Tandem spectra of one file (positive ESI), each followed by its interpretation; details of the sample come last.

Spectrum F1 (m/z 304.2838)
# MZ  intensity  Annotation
118.0862  0.9  C5H12NO2+
122.0810  9.7  C4H12NO3+
212.2371  1.1  C14H30N+ loss of C3H8O3
215.1274  0.5
232.0392  0.9
256.2629  11.3  C16H34NO+ loss of CH4O2
286.2743  1.4  C17H36NO2+ loss of H2O
304.2834  100.0  C17H38NO3+ precursor
[M+H]+ of C17H37NO3; a weak lead is N,N-bis(2-hydroxyethyl)tridecan-1-amine oxide, CCCCCCCCCCCCC[N+]([O-])(CCO)CCO or something close to it. (p = 0.52). Elutes at 105 s.
Ranked candidates for C17H37NO3 [M+H]+: 0.39 N,N-bis(2-hydroxyethyl)tridecan-1-amine oxide, CCCCCCCCCCCCC[N+]([O-])(CCO)CCO | 0.61 none of these

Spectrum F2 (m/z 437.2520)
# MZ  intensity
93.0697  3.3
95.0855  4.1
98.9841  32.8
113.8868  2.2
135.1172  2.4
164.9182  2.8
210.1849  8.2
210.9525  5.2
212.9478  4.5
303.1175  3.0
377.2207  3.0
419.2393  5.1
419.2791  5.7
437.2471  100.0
Fragments with one fitting formula: 135.1172 C10H15+, 95.0855 C7H11+, 93.0697 C7H9+. Formula: undetermined. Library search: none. Elutes at 37 s.

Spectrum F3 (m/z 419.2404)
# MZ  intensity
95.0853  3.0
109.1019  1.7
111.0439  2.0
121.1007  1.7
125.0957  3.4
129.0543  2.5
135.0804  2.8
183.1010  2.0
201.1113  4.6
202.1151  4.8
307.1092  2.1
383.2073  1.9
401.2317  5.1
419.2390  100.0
Fragments with one fitting formula: 135.0804 C9H11O+, 129.0543 C6H9O3+, 125.0957 C8H13O+, 121.1007 C9H13+, 111.0439 C6H7O2+, 95.0853 C7H11+. Formula: undetermined. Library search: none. Elutes at 34 s.

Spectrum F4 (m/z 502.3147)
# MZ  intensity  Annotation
119.0852  100.0  C9H11+
121.0280  98.4  C7H5O2+
133.0853  87.4
138.0664  26.5  C8H10O2+•
165.0910  60.6  C10H13O2+
197.8416  32.3
220.8779  34.4
289.3118  33.1
291.2332  64.0
302.2661  31.7
361.2739  94.3  C23H37O3+
485.1248  87.2
Best ion formula, uncertain: C29H44NO6+. This scan alone may not settle the call. (p = 0.69). Elutes at 100 s.

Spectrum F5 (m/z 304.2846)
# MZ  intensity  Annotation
91.0539  0.6  C7H7+
118.0860  1.1  C5H12NO2+
122.0809  10.0  C4H12NO3+
212.2366  1.0  C14H30N+ loss of C3H8O3
215.1280  1.6
232.0387  1.1
256.2629  10.9  C16H34NO+ loss of CH4O2
286.2743  1.4  C17H36NO2+ loss of H2O
304.2833  100.0  C17H38NO3+ precursor
[M+H]+ of C17H37NO3; a weak lead is N,N-bis(2-hydroxyethyl)tridecan-1-amine oxide, CCCCCCCCCCCCC[N+]([O-])(CCO)CCO or something close to it. Likely class: Organonitrogen compounds. (p = 0.52). Elutes at 46 s.
Ranked candidates for C17H37NO3 [M+H]+: 0.38 N,N-bis(2-hydroxyethyl)tridecan-1-amine oxide, CCCCCCCCCCCCC[N+]([O-])(CCO)CCO | 0.62 none of these

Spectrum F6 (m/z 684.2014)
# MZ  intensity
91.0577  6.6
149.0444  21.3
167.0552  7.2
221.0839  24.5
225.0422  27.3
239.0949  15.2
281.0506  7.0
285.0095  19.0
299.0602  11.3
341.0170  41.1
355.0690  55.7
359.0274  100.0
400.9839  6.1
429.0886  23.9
Likely siloxane background ion. (p = 0.95). Elutes at 91 s.

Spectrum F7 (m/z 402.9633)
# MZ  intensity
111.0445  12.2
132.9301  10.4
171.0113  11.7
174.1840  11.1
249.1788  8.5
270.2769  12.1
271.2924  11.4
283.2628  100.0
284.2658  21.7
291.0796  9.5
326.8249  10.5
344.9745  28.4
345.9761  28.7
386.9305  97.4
Likely inorganic or metal-containing ion. This scan alone may not settle the call. (p = 0.77). Elutes at 53 s.

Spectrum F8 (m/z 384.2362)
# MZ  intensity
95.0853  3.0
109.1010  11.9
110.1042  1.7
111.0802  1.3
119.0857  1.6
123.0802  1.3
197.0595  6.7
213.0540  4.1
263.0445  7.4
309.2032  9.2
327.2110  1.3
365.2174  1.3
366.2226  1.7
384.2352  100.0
Fragments with one fitting formula: 123.0802 C8H11O+, 119.0857 C9H11+, 111.0802 C7H11O+, 109.1010 C8H13+, 95.0853 C7H11+. Formula: undetermined. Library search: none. Elutes at 32 s.

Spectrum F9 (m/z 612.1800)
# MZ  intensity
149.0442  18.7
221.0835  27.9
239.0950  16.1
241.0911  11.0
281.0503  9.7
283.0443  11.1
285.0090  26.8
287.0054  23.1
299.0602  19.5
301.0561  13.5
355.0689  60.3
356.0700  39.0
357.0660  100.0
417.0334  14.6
Likely siloxane background ion. This scan alone may not settle the call. (p = 0.74). Elutes at 47 s.

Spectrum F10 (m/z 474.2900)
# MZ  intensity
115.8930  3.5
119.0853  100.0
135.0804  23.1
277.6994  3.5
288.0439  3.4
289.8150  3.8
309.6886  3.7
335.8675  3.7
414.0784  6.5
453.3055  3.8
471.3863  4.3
Fragments with one fitting formula: 135.0804 C9H11O+, 119.0853 C9H11+. Ranked ion formulas (unconfirmed): C20H44NO11+, score 0.26. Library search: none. Elutes at 65 s.

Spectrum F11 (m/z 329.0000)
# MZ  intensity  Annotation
95.0854  3.2
96.9951  12.5  CH5O3S+
97.1011  4.2  C7H13+
98.9841  100.0  C2H4KO2+
133.0312  4.3  C5H9O2S+
149.0623  7.0  C6H13O2S+
163.0784  3.3
174.9920  16.0
175.0785  5.5
176.9890  6.5  C6H6KN2S+
268.9774  8.6
310.0405  7.1
311.0403  3.2
311.2384  4.3
[M+K]+ of C10H14N2O4S2; a weak lead is sultiame, NS(=O)(=O)c1ccc(N2CCCCS2(=O)=O)cc1 or something close to it. (p = 0.50). Elutes at 87 s.
Ranked candidates for C10H14N2O4S2 [M+K]+: 0.43 sultiame, NS(=O)(=O)c1ccc(N2CCCCS2(=O)=O)cc1 | 0.57 none of these

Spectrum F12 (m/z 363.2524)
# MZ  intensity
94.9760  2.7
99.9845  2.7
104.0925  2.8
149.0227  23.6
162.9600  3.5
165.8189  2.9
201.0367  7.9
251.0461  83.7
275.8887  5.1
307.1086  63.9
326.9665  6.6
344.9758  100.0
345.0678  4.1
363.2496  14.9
Best ion formula, uncertain: C22H35O4+. Much of the strong signal is not assigned to this ion. Elutes at 94 s.

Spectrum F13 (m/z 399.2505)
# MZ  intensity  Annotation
95.0854  7.0  C7H11+
98.9840  8.2  H4O4P+
101.0957  17.4  C6H13O+
109.1006  10.0  C8H13+
119.0852  31.3  C9H11+
124.9993  5.6  C2H6O4P+
125.0952  5.3  C8H13O+
143.0101  24.0  C2H8O5P+
199.0725  100.0  C6H16O5P+
213.0541  31.9
243.0986  4.9  C8H20O6P+
296.2939  17.2
299.1609  16.3  C12H28O6P+
381.2109  8.5
[M+H]+ of C18H39O7P; best candidate, uncertain: Tri(butoxyethyl)phosphate, CCCCOCCOP(=O)(OCCOCCCC)OCCOCCCC. (p = 0.61). Elutes at 41 s.
Ranked candidates for C18H39O7P [M+H]+: 0.61 Tri(butoxyethyl)phosphate, CCCCOCCOP(=O)(OCCOCCCC)OCCOCCCC | 0.05 tris[1-(2-methylpropoxy)ethyl] phosphate, CC(C)COC(C)OP(=O)(OC(C)OCC(C)C)OC(C)OCC(C)C | 0.03 tris[2-(2-methylpropoxy)ethyl] phosphate, CC(C)COCCOP(=O)(OCCOCC(C)C)OCCOCC(C)C | 0.31 none of these

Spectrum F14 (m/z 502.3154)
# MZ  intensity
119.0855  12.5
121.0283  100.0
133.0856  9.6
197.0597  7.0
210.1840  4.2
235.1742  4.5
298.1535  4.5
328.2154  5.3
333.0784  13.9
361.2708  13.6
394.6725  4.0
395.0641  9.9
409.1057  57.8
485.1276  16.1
Fragments with one fitting formula: 133.0856 C6H13O3+, 119.0855 C9H11+. Formula: undetermined. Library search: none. Elutes at 39 s.

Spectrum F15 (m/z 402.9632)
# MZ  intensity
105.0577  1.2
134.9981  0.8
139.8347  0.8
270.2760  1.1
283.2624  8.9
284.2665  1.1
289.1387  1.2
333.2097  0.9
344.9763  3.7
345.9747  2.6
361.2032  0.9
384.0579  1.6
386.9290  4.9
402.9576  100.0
Likely inorganic or metal-containing ion. This scan alone may not settle the call. (p = 0.78). Elutes at 110 s.

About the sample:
Organism: Homo sapiens
Instrument: LTQ Orbitrap Velos
Preparation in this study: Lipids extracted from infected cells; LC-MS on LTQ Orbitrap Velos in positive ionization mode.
Treatment: mock infection
Time: 48 h post-infection
Method: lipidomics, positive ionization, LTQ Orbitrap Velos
Strain: 2B4
Material: cells
Dose: MOI 5
Title: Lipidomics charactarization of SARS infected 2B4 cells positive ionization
